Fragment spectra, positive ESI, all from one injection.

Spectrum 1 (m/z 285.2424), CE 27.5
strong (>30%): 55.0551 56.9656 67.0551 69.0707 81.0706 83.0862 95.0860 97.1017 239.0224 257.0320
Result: Ion formula C17H33O3+; adduct and structure open.
Annotated peaks: 97.1017: C7H13+; 95.0860: C7H11+; 83.0862: C6H11+; 81.0706: C6H9+; 69.0707: C5H9+; 67.0551: C5H7+; 55.0551: C4H7+

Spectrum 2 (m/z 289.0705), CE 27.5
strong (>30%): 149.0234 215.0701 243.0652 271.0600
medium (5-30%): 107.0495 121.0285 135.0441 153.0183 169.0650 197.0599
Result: Likely Dihydrokaempferol, O=C1c2c(O)cc(O)cc2OC(c2ccc(O)cc2)C1O (C15H12O6, [M+H]+).
Annotated peaks: 271.0600: C15H11O5+; 243.0652: C14H11O4+; 215.0701: C13H11O3+; 197.0599: C13H9O2+; 169.0650: C12H9O+; 153.0183: C7H5O4+; 149.0234: C8H5O3+; 135.0441: C8H7O2+; 121.0285: C7H5O2+; 107.0495: C7H7O+
Possible structures for C15H12O6 [M+H]+ (probability): Dihydrokaempferol, O=C1c2c(O)cc(O)cc2OC(c2ccc(O)cc2)C1O (0.73); other (0.27)

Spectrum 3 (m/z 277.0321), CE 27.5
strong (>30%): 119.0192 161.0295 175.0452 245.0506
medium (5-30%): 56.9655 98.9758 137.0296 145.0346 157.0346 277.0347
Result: No confident match or formula.

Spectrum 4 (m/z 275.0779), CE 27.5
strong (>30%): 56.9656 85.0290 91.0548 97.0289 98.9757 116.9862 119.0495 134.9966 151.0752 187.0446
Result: Low-mass fragments fit 97.0289 C5H5O2+, 91.0548 C7H7+, 85.0290 C4H5O2+. Often a marker: 91.0548 (benzyl or tropylium); isomers are possible.

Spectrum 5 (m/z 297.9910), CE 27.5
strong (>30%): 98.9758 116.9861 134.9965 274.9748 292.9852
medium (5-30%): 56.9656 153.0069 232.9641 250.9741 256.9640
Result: Likely inorganic or metal-containing ion.

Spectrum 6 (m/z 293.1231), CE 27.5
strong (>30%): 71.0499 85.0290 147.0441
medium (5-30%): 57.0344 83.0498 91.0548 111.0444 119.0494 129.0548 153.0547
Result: Low-mass fragments fit 129.0548 C6H9O3+, 111.0444 C6H7O2+, 91.0548 C7H7+, 85.0290 C4H5O2+, 83.0498 C5H7O+.

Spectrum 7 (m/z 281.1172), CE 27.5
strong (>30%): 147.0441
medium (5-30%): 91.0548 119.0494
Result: Likely formula C18H16O3 ([M+H]+, ion C18H17O3+).
Annotated peaks: 147.0441: C9H7O2+; 119.0494: C8H7O+; 91.0548: C7H7+

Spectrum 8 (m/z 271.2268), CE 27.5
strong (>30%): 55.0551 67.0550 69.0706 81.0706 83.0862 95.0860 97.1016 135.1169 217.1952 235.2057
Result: Ion formula C16H31O3+; adduct and structure open.
Annotated peaks: 235.2057: C16H27O+; 217.1952: C16H25+; 135.1169: C10H15+; 97.1016: C7H13+; 95.0860: C7H11+; 83.0862: C6H11+; 81.0706: C6H9+; 69.0706: C5H9+; 67.0550: C5H7+; 55.0551: C4H7+

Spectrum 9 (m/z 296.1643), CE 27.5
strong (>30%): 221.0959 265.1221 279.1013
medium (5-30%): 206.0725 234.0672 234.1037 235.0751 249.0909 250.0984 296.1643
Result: Ion formula C19H22NO2+; adduct and structure open. Much of the strong signal is not assigned to this ion.

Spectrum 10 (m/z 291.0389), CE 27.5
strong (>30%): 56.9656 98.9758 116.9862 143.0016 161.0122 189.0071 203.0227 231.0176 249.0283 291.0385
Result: Reads as calcium adduct ion (CaC9H15O8+).

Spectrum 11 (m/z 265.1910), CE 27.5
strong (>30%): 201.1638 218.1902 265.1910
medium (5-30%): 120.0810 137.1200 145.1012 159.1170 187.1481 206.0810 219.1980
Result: Ion formula C15H25N2O2+; adduct and structure open.

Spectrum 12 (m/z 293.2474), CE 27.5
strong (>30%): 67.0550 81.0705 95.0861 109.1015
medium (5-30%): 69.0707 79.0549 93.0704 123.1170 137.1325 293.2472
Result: Tentatively the lipid FA 18:3 methyl ester (C19H32O2, [M+H]+).
Annotated peaks: 293.2472: C19H33O2+ precursor; 137.1325: C10H17+; 123.1170: C9H15+; 109.1015: C8H13+; 95.0861: C7H11+; 93.0704: C7H9+; 81.0705: C6H9+; 79.0549: C6H7+; 69.0707: C5H9+; 67.0550: C5H7+

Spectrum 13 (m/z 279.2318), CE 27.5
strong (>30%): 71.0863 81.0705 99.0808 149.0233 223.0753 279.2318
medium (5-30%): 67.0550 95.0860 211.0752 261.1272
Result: Low-mass fragments fit 99.0808 C6H11O+, 95.0860 C7H11+, 81.0705 C6H9+.

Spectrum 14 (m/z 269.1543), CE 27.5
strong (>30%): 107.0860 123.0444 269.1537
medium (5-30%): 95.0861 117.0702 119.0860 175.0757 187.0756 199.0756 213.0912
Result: Best ion formula, uncertain: C18H21O2+.
Annotated peaks: 269.1537: C18H21O2+ precursor; 213.0912: C14H13O2+; 199.0756: C13H11O2+; 187.0756: C12H11O2+; 175.0757: C11H11O2+; 123.0444: C7H7O2+; 119.0860: C9H11+; 117.0702: C9H9+; 107.0860: C8H11+; 95.0861: C7H11+

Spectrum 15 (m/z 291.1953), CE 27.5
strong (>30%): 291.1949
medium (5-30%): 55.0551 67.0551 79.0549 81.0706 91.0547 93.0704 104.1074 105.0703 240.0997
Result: Low-mass fragments fit 105.0703 C8H9+, 104.1074 C5H14NO+, 93.0704 C7H9+, 91.0547 C7H7+, 81.0706 C6H9+. Often a marker: 104.1074 (choline), 91.0547 (benzyl or tropylium); isomers are possible.

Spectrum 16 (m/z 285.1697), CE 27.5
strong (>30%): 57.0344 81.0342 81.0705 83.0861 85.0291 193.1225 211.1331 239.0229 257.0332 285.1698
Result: Likely formula C15H24O5 ([M+H]+, ion C15H25O5+).
Annotated peaks: 285.1698: C15H25O5+ precursor; 211.1331: C12H19O3+; 193.1225: C12H17O2+; 85.0291: C4H5O2+; 83.0861: C6H11+; 81.0705: C6H9+; 81.0342: C5H5O+; 57.0344: C3H5O+
Possible structures for C15H24O5 [M+H]+ (probability): O=C(CCCCCCCc1ccco1)OCC(O)CO (in silico) (0.11); CCC=CCC1C(=O)CCC1CC(=O)OCC(O)CO (0.10); other (0.79)

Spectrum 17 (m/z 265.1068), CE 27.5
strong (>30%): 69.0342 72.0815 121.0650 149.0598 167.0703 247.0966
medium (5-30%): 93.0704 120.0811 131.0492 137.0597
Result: Precursor loses H2O to 247.0966. Low-mass fragments fit 121.0650 C8H9O+, 120.0811 C8H10N+, 93.0704 C7H9+. Often a marker: 120.0811 (phenylalanine immonium); isomers are possible.

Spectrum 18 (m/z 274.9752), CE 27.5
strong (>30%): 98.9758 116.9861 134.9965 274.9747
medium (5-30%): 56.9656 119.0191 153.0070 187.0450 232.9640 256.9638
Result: Likely inorganic or metal-containing ion.

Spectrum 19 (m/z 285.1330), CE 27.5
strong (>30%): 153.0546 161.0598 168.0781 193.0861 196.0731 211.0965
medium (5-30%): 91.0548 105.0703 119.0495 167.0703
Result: Likely formula C14H20O6 ([M+H]+, ion C14H21O6+).
Annotated peaks: 211.0965: C11H15O4+; 196.0731: C10H12O4+•; 193.0861: C11H13O3+; 168.0781: C9H12O3+•; 167.0703: C9H11O3+; 153.0546: C8H9O3+; 119.0495: C8H7O+; 105.0703: C8H9+; 91.0548: C7H7+

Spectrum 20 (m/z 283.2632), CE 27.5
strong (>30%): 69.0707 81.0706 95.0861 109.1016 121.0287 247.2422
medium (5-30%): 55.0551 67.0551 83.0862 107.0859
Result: Likely formula C18H34O2 ([M+H]+, ion C18H35O2+).
Annotated peaks: 247.2422: C18H31+; 109.1016: C8H13+; 107.0859: C8H11+; 95.0861: C7H11+; 83.0862: C6H11+; 81.0706: C6H9+; 69.0707: C5H9+; 67.0551: C5H7+; 55.0551: C4H7+

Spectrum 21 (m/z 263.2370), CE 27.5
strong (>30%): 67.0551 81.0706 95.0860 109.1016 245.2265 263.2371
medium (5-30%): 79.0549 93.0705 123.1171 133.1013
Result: Ion formula C18H31O+; adduct and structure open.
Annotated peaks: 263.2371: C18H31O+ precursor; 245.2265: C18H29+; 133.1013: C10H13+; 123.1171: C9H15+; 109.1016: C8H13+; 95.0860: C7H11+; 93.0705: C7H9+; 81.0706: C6H9+; 79.0549: C6H7+; 67.0551: C5H7+

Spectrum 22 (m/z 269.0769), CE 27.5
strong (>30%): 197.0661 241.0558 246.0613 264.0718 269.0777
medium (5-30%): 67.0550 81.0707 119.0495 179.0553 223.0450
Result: Unassigned.

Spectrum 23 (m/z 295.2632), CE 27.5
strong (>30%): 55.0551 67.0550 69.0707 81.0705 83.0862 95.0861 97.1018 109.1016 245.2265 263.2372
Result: Tentatively the lipid FA 18:1;O methyl ester (C19H36O3, [M+H-H2O]+).
Annotated peaks: 263.2372: C18H31O+; 245.2265: C18H29+; 109.1016: C8H13+; 97.1018: C7H13+; 95.0861: C7H11+; 83.0862: C6H11+; 81.0705: C6H9+; 69.0707: C5H9+; 67.0550: C5H7+; 55.0551: C4H7+

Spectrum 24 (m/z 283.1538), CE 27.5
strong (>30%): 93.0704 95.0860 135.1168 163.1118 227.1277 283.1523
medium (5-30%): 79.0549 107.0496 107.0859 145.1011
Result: Likely formula C15H22O5 ([M+H]+, ion C15H23O5+).
Annotated peaks: 283.1523: C15H23O5+ precursor; 227.1277: C12H19O4+; 163.1118: C11H15O+; 145.1011: C11H13+; 135.1168: C10H15+; 107.0859: C8H11+; 107.0496: C7H7O+; 95.0860: C7H11+; 93.0704: C7H9+; 79.0549: C6H7+

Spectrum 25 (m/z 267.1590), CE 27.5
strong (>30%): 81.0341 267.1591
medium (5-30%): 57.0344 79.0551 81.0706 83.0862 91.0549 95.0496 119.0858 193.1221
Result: Likely formula C15H22O4 ([M+H]+, ion C15H23O4+).
Annotated peaks: 267.1591: C15H23O4+ precursor; 193.1221: C12H17O2+; 119.0858: C9H11+; 95.0496: C6H7O+; 91.0549: C7H7+; 83.0862: C6H11+; 81.0706: C6H9+; 81.0341: C5H5O+; 79.0551: C6H7+; 57.0344: C3H5O+
Possible structures for C15H22O4 [M+H]+ (probability): O=C(CCCCCCCc1ccco1)OCC1CO1 (in silico) (0.14); other (0.86)

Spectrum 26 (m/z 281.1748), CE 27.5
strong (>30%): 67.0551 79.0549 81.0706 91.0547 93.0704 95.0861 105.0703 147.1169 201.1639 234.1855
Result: Low-mass fragments fit 147.1169 C11H15+, 105.0703 C8H9+, 95.0861 C7H11+, 93.0704 C7H9+, 91.0547 C7H7+, 81.0706 C6H9+, 79.0549 C6H7+. Often a marker: 91.0547 (benzyl or tropylium); isomers are possible.

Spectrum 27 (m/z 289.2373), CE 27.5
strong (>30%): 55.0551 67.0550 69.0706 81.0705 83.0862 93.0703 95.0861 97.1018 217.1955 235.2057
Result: Likely formula C16H32O4 ([M+H]+, ion C16H33O4+).
Annotated peaks: 235.2057: C16H27O+; 217.1955: C16H25+; 97.1018: C7H13+; 95.0861: C7H11+; 93.0703: C7H9+; 83.0862: C6H11+; 81.0705: C6H9+; 69.0706: C5H9+; 67.0550: C5H7+; 55.0551: C4H7+
Possible structures for C16H32O4 [M+H]+ (probability): 10,16-dihydroxyhexadecanoic acid, O=C(O)CCCCCCCCC(O)CCCCCCO (0.13); 9,16-dihydroxy-palmitic acid, O=C(O)CCCCCCCC(O)CCCCCCCO (0.05); 11,16-dihydroxyhexadecanoic acid, O=C(O)CCCCCCCCCC(O)CCCCCO (0.03); other (0.79)

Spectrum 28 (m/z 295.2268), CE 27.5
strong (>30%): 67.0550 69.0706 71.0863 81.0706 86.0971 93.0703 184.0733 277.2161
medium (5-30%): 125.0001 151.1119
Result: Precursor loses H2O to 277.2161. Low-mass fragments fit 151.1119 C10H15O+, 93.0703 C7H9+, 86.0971 C5H12N+, 81.0706 C6H9+.

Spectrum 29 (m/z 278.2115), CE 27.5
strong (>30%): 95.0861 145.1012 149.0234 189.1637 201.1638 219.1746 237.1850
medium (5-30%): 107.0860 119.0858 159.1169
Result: Best ion formula, uncertain: C17H28NO2+.
Annotated peaks: 237.1850: C15H25O2+; 219.1746: C15H23O+; 201.1638: C15H21+; 189.1637: C14H21+; 159.1169: C12H15+; 145.1012: C11H13+; 119.0858: C9H11+; 107.0860: C8H11+; 95.0861: C7H11+

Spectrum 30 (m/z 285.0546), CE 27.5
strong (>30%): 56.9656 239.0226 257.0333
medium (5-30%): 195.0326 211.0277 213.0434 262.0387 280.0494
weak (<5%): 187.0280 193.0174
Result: Reads as calcium adduct ion (CaC13H13N2O3+).

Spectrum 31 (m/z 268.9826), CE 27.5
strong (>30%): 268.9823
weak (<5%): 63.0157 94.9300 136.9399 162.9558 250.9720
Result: Likely inorganic or metal-containing ion.

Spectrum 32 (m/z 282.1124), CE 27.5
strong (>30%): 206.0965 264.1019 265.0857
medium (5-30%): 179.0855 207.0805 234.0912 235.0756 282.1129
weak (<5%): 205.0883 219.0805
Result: Likely Noroliveroline, OC1c2ccccc2-c2c3c(cc4c2C1NCC4)OCO3 (C17H15NO3, [M+H]+).
Annotated peaks: 282.1129: C17H16NO3+ precursor; 265.0857: C17H13O3+; 264.1019: C17H14NO2+; 235.0756: C16H11O2+; 234.0912: C16H12NO+; 207.0805: C15H11O+; 206.0965: C15H12N+; 179.0855: C14H11+
Possible structures for C17H15NO3 [M+H]+ (probability): Noroliveroline, OC1c2ccccc2-c2c3c(cc4c2C1NCC4)OCO3 (0.71); other (0.29)

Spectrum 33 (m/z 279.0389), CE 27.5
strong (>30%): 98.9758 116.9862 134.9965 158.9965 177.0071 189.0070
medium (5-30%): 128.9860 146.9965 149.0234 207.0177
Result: Reads as calcium adduct ion (CaC8H15O8+).

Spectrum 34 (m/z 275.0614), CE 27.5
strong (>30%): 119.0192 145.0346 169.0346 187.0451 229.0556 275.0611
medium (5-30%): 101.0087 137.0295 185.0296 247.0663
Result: Precursor loses CO to 247.0663, CH2O2 to 229.0556.

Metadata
Source given for the study: Michelia maudiae
Acquired on: Q Exactive
Title: Reference metabolome of Michelia maudiae, several tissues, redundant spectra removed
